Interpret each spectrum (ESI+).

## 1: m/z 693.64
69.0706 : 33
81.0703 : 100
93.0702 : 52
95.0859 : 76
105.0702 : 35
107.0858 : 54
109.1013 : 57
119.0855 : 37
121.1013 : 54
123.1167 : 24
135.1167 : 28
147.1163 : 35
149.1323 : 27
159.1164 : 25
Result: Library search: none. No formula scored well. Low-mass fragments fit 135.1167 C10H15+, 123.1167 C9H15+, 119.0855 C9H11+, 109.1013 C8H13+, 107.0858 C8H11+, 105.0702 C8H9+, 95.0859 C7H11+, 93.0702 C7H9+, 81.0703 C6H9+. Elutes at 10.2 min.

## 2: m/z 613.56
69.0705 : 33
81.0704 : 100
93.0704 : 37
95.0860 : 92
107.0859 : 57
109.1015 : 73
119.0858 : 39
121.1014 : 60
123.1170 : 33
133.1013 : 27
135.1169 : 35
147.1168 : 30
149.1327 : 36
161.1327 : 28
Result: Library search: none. No formula scored well. Low-mass fragments fit 161.1327 C12H17+, 149.1327 C11H17+, 147.1168 C11H15+, 135.1169 C10H15+, 133.1013 C10H13+, 123.1170 C9H15+, 119.0858 C9H11+, 109.1015 C8H13+, 107.0859 C8H11+, 95.0860 C7H11+, 93.0704 C7H9+, 81.0704 C6H9+. Elutes at 9.8 min.

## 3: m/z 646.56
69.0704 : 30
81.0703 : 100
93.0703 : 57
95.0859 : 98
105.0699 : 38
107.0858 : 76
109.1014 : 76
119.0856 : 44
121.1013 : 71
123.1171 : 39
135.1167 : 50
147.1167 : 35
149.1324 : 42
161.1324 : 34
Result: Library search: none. No formula scored well. Low-mass fragments fit 161.1324 C12H17+, 149.1324 C11H17+, 147.1167 C11H15+, 135.1167 C10H15+, 123.1171 C9H15+, 119.0856 C9H11+, 109.1014 C8H13+, 107.0858 C8H11+, 105.0699 C8H9+, 95.0859 C7H11+, 93.0703 C7H9+, 81.0703 C6H9+, 69.0704 C5H9+. Elutes at 9.5 min.

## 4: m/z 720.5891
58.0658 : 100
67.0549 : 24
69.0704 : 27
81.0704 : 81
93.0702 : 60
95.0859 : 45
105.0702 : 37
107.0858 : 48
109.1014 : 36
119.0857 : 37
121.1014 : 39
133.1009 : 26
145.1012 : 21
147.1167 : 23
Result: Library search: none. No formula scored well. Low-mass fragments fit 147.1167 C11H15+, 145.1012 C11H13+, 119.0857 C9H11+, 109.1014 C8H13+, 107.0858 C8H11+, 105.0702 C8H9+, 95.0859 C7H11+, 93.0702 C7H9+, 81.0704 C6H9+, 69.0704 C5H9+. Elutes at 9.6 min.

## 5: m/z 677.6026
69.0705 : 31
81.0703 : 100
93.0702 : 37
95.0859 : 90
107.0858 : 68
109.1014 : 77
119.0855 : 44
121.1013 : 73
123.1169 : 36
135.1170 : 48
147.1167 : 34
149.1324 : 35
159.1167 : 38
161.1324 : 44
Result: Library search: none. No formula scored well. Low-mass fragments fit 161.1324 C12H17+, 159.1167 C12H15+, 149.1324 C11H17+, 147.1167 C11H15+, 135.1170 C10H15+, 123.1169 C9H15+, 119.0855 C9H11+, 109.1014 C8H13+, 107.0858 C8H11+, 95.0859 C7H11+, 93.0702 C7H9+, 81.0703 C6H9+. Elutes at 9.3 min.

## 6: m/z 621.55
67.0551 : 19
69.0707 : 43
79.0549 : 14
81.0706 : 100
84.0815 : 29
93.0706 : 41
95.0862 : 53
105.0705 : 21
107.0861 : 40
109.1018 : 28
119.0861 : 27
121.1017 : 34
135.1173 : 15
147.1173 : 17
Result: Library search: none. No formula scored well. Low-mass fragments fit 147.1173 C11H15+, 135.1173 C10H15+, 119.0861 C9H11+, 109.1018 C8H13+, 107.0861 C8H11+, 105.0705 C8H9+, 95.0862 C7H11+. Elutes at 10.6 min.

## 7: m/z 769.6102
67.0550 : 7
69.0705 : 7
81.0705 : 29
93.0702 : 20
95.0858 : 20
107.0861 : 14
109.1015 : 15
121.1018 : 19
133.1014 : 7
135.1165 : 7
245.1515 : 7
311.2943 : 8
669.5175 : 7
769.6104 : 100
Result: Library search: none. No formula scored well. Low-mass fragments fit 133.1014 C10H13+, 109.1015 C8H13+, 107.0861 C8H11+, 95.0858 C7H11+, 93.0702 C7H9+, 81.0705 C6H9+, 69.0705 C5H9+. Elutes at 10.5 min.

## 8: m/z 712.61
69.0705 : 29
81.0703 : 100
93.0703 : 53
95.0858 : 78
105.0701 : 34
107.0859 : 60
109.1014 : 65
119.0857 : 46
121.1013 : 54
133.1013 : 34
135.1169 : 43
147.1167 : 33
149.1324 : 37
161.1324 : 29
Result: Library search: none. No formula scored well. Low-mass fragments fit 161.1324 C12H17+, 149.1324 C11H17+, 147.1167 C11H15+, 135.1169 C10H15+, 133.1013 C10H13+, 119.0857 C9H11+, 109.1014 C8H13+, 107.0859 C8H11+, 105.0701 C8H9+, 95.0858 C7H11+, 93.0703 C7H9+, 81.0703 C6H9+, 69.0705 C5H9+. Elutes at 9.2 min.

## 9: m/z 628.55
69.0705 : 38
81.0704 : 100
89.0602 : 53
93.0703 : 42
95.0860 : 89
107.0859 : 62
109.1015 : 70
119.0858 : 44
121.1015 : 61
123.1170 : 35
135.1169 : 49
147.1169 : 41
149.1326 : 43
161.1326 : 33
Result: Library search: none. No formula scored well. Low-mass fragments fit 161.1326 C12H17+, 149.1326 C11H17+, 147.1169 C11H15+, 135.1169 C10H15+, 123.1170 C9H15+, 119.0858 C9H11+, 109.1015 C8H13+, 107.0859 C8H11+, 95.0860 C7H11+, 93.0703 C7H9+, 89.0602 C4H9O2+, 81.0704 C6H9+. Commonly read as 89.0602 (polyethylene glycol unit), though other structures fit. Elutes at 9.1 min.

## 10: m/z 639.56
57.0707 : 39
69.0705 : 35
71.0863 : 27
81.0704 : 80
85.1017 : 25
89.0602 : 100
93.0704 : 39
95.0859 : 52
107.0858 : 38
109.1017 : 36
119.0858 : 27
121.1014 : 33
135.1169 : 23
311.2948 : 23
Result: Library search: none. No formula scored well. Low-mass fragments fit 135.1169 C10H15+, 119.0858 C9H11+, 109.1017 C8H13+, 107.0858 C8H11+, 95.0859 C7H11+, 93.0704 C7H9+, 89.0602 C4H9O2+, 85.1017 C6H13+, 81.0704 C6H9+, 69.0705 C5H9+. Commonly read as 89.0602 (polyethylene glycol unit), though other structures fit. Elutes at 9.0 min.

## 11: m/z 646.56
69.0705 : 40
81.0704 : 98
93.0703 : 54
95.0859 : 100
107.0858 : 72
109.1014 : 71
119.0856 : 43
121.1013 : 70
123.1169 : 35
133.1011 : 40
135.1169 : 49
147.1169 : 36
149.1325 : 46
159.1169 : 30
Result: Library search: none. No formula scored well. Low-mass fragments fit 159.1169 C12H15+, 149.1325 C11H17+, 147.1169 C11H15+, 135.1169 C10H15+, 133.1011 C10H13+, 123.1169 C9H15+, 119.0856 C9H11+, 109.1014 C8H13+, 107.0858 C8H11+, 95.0859 C7H11+, 93.0703 C7H9+, 81.0704 C6H9+, 69.0705 C5H9+. Elutes at 9.0 min.

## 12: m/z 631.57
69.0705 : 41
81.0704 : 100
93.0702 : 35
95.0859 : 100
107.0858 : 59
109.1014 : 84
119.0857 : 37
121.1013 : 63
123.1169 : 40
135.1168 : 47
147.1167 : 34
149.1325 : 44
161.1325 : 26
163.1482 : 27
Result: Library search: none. No formula scored well. Low-mass fragments fit 163.1482 C12H19+, 161.1325 C12H17+, 149.1325 C11H17+, 147.1167 C11H15+, 135.1168 C10H15+, 123.1169 C9H15+, 119.0857 C9H11+, 109.1014 C8H13+, 107.0858 C8H11+, 95.0859 C7H11+, 93.0702 C7H9+, 81.0704 C6H9+, 69.0705 C5H9+. Elutes at 10.2 min.

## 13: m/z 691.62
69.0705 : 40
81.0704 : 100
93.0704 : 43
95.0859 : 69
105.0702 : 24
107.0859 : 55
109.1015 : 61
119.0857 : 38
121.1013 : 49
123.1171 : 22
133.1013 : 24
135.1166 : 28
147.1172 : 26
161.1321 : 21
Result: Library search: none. No formula scored well. Low-mass fragments fit 147.1172 C11H15+, 133.1013 C10H13+, 123.1171 C9H15+, 119.0857 C9H11+, 109.1015 C8H13+, 107.0859 C8H11+, 105.0702 C8H9+, 95.0859 C7H11+, 93.0704 C7H9+, 81.0704 C6H9+, 69.0705 C5H9+. Elutes at 10.2 min.

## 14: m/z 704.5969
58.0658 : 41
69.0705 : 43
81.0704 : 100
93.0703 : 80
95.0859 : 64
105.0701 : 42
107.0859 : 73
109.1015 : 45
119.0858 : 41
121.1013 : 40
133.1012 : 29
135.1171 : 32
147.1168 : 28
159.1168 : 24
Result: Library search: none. No formula scored well. Low-mass fragments fit 159.1168 C12H15+, 147.1168 C11H15+, 135.1171 C10H15+, 133.1012 C10H13+, 119.0858 C9H11+, 109.1015 C8H13+, 107.0859 C8H11+, 105.0701 C8H9+, 95.0859 C7H11+, 93.0703 C7H9+, 81.0704 C6H9+, 69.0705 C5H9+. Elutes at 9.8 min.

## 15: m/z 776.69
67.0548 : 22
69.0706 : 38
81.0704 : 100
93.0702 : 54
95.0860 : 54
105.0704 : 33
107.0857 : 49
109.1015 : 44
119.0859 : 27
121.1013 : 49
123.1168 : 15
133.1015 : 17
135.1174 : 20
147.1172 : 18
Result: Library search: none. No formula scored well. Low-mass fragments fit 147.1172 C11H15+, 135.1174 C10H15+, 133.1015 C10H13+, 123.1168 C9H15+, 119.0859 C9H11+, 109.1015 C8H13+, 107.0857 C8H11+, 105.0704 C8H9+, 95.0860 C7H11+, 93.0702 C7H9+, 81.0704 C6H9+, 67.0548 C5H7+. Elutes at 10.5 min.

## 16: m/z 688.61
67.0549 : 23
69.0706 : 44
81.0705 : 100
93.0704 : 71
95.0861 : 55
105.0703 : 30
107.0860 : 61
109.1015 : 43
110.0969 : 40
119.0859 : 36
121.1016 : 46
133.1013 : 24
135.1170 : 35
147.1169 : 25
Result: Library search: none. No formula scored well. Low-mass fragments fit 147.1169 C11H15+, 135.1170 C10H15+, 133.1013 C10H13+, 119.0859 C9H11+, 110.0969 C7H12N+, 109.1015 C8H13+, 107.0860 C8H11+, 105.0703 C8H9+, 95.0861 C7H11+, 93.0704 C7H9+, 81.0705 C6H9+. Elutes at 9.8 min.

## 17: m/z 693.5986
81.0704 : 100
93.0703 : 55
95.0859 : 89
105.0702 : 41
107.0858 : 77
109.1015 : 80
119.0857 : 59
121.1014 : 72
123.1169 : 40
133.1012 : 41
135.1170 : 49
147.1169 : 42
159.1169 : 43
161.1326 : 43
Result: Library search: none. No formula scored well. Low-mass fragments fit 161.1326 C12H17+, 159.1169 C12H15+, 147.1169 C11H15+, 135.1170 C10H15+, 133.1012 C10H13+, 123.1169 C9H15+, 119.0857 C9H11+, 109.1015 C8H13+, 107.0858 C8H11+, 105.0702 C8H9+, 95.0859 C7H11+, 93.0703 C7H9+, 81.0704 C6H9+. Elutes at 9.2 min.

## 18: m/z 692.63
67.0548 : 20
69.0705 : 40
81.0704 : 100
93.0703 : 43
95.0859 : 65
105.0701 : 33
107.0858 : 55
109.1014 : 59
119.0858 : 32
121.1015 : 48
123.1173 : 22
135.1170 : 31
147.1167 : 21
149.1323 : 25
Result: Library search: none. No formula scored well. Low-mass fragments fit 147.1167 C11H15+, 135.1170 C10H15+, 123.1173 C9H15+, 119.0858 C9H11+, 109.1014 C8H13+, 107.0858 C8H11+, 105.0701 C8H9+, 95.0859 C7H11+, 93.0703 C7H9+, 81.0704 C6H9+, 67.0548 C5H7+. Elutes at 10.2 min.

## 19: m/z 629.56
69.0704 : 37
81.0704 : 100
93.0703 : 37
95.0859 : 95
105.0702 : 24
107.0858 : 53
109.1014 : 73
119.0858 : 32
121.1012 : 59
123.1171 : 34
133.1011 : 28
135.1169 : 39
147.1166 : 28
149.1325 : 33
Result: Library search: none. No formula scored well. Low-mass fragments fit 149.1325 C11H17+, 135.1169 C10H15+, 133.1011 C10H13+, 123.1171 C9H15+, 119.0858 C9H11+, 109.1014 C8H13+, 107.0858 C8H11+, 105.0702 C8H9+, 95.0859 C7H11+, 93.0703 C7H9+, 81.0704 C6H9+, 69.0704 C5H9+. Elutes at 9.7 min.

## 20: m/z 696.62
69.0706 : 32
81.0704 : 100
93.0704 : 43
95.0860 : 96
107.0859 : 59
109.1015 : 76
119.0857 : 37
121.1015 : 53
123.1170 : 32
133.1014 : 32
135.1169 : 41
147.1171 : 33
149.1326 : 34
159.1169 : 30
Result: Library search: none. No formula scored well. Low-mass fragments fit 159.1169 C12H15+, 149.1326 C11H17+, 147.1171 C11H15+, 135.1169 C10H15+, 133.1014 C10H13+, 123.1170 C9H15+, 119.0857 C9H11+, 109.1015 C8H13+, 107.0859 C8H11+, 95.0860 C7H11+, 93.0704 C7H9+, 81.0704 C6H9+. Elutes at 9.4 min.

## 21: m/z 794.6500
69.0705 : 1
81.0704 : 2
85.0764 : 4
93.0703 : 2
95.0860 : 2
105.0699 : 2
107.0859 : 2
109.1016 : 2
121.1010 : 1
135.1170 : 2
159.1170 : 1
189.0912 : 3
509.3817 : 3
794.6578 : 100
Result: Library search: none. No formula scored well. Low-mass fragments fit 159.1170 C12H15+, 135.1170 C10H15+, 109.1016 C8H13+, 107.0859 C8H11+, 105.0699 C8H9+, 95.0860 C7H11+, 93.0703 C7H9+, 85.0764 C4H9N2+, 81.0704 C6H9+. Elutes at 9.1 min.

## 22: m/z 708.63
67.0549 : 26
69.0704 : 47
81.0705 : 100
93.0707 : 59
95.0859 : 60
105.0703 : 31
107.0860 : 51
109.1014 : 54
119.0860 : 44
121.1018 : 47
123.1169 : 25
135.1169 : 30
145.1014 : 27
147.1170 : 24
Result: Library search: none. No formula scored well. Low-mass fragments fit 147.1170 C11H15+, 145.1014 C11H13+, 135.1169 C10H15+, 123.1169 C9H15+, 119.0860 C9H11+, 109.1014 C8H13+, 107.0860 C8H11+, 105.0703 C8H9+, 95.0859 C7H11+, 81.0705 C6H9+, 69.0704 C5H9+. Elutes at 9.6 min.

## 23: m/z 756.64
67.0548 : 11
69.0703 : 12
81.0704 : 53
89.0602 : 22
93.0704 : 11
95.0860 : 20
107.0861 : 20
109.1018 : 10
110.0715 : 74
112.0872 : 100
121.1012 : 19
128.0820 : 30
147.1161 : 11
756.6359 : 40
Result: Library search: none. No formula scored well. Low-mass fragments fit 128.0820 C5H10N3O+, 112.0872 C5H10N3+, 110.0715 C5H8N3+, 109.1018 C8H13+, 107.0861 C8H11+, 95.0860 C7H11+, 93.0704 C7H9+, 89.0602 C4H9O2+, 81.0704 C6H9+, 69.0703 C5H9+, 67.0548 C5H7+. Commonly read as 110.0715 (histidine immonium), 89.0602 (polyethylene glycol unit), though other structures fit. Elutes at 10.2 min.

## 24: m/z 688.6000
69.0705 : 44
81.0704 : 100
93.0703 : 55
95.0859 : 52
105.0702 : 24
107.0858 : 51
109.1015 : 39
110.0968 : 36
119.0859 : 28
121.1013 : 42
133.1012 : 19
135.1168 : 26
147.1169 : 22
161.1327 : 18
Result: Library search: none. No formula scored well. Low-mass fragments fit 161.1327 C12H17+, 147.1169 C11H15+, 135.1168 C10H15+, 133.1012 C10H13+, 119.0859 C9H11+, 110.0968 C7H12N+, 109.1015 C8H13+, 107.0858 C8H11+, 105.0702 C8H9+, 95.0859 C7H11+, 93.0703 C7H9+, 81.0704 C6H9+. Elutes at 10.2 min.

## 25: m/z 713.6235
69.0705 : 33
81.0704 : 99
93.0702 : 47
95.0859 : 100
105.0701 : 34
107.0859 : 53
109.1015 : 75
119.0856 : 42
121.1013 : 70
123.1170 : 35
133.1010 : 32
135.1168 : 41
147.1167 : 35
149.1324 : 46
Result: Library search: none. No formula scored well. Low-mass fragments fit 149.1324 C11H17+, 147.1167 C11H15+, 135.1168 C10H15+, 123.1170 C9H15+, 119.0856 C9H11+, 109.1015 C8H13+, 107.0859 C8H11+, 105.0701 C8H9+, 95.0859 C7H11+, 93.0702 C7H9+, 81.0704 C6H9+, 69.0705 C5H9+. Elutes at 10.5 min.

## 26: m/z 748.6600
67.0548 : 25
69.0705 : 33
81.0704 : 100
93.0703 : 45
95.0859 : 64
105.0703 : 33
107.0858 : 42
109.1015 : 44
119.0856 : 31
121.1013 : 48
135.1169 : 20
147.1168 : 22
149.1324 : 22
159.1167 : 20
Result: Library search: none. No formula scored well. Low-mass fragments fit 159.1167 C12H15+, 149.1324 C11H17+, 147.1168 C11H15+, 135.1169 C10H15+, 119.0856 C9H11+, 109.1015 C8H13+, 107.0858 C8H11+, 105.0703 C8H9+, 95.0859 C7H11+, 93.0703 C7H9+, 81.0704 C6H9+, 69.0705 C5H9+. Elutes at 10.5 min.

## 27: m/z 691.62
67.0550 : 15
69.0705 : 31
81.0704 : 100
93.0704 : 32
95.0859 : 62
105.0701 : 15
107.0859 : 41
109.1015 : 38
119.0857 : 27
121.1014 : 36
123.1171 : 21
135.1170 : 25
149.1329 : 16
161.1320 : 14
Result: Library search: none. No formula scored well. Low-mass fragments fit 149.1329 C11H17+, 135.1170 C10H15+, 123.1171 C9H15+, 119.0857 C9H11+, 109.1015 C8H13+, 107.0859 C8H11+, 105.0701 C8H9+, 95.0859 C7H11+, 93.0704 C7H9+, 81.0704 C6H9+, 69.0705 C5H9+. Elutes at 10.6 min.

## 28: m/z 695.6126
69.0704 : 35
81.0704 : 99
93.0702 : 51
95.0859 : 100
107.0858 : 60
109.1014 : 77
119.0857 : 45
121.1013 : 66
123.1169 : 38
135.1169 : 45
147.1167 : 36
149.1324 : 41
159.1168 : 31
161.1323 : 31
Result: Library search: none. No formula scored well. Low-mass fragments fit 161.1323 C12H17+, 159.1168 C12H15+, 149.1324 C11H17+, 147.1167 C11H15+, 135.1169 C10H15+, 123.1169 C9H15+, 119.0857 C9H11+, 109.1014 C8H13+, 107.0858 C8H11+, 95.0859 C7H11+, 93.0702 C7H9+, 81.0704 C6H9+, 69.0704 C5H9+. Elutes at 9.4 min.

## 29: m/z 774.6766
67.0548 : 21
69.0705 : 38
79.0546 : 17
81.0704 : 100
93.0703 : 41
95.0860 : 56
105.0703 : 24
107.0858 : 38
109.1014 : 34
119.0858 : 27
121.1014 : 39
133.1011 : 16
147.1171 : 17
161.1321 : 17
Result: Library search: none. No formula scored well. Low-mass fragments fit 147.1171 C11H15+, 133.1011 C10H13+, 119.0858 C9H11+, 109.1014 C8H13+, 107.0858 C8H11+, 105.0703 C8H9+, 95.0860 C7H11+, 93.0703 C7H9+, 81.0704 C6H9+, 79.0546 C6H7+, 67.0548 C5H7+. Elutes at 10.5 min.

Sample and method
Source: Euphorbiaceae
MS platform: Q-Exactive Plus
Preparation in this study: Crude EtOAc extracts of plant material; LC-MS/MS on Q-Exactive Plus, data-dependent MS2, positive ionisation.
Setting: New Caledonia
Material: plant crude extract
Method: Q-Exactive Plus, ddMS2, positive mode
Extract: ethyl acetate
Dataset: New Caledonian Euphorbiaceae part2
